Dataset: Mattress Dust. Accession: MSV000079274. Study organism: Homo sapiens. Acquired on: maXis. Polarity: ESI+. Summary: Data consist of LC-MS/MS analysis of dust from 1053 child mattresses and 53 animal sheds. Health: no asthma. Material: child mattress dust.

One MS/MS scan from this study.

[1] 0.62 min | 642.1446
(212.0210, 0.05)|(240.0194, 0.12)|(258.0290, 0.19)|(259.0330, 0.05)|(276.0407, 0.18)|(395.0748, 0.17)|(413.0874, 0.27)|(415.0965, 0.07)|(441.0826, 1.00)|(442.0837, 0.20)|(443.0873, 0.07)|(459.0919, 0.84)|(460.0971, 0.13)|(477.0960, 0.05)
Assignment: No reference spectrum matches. Candidate ion formulas, none certain: C30H28NO15+ (100% of fragment height).
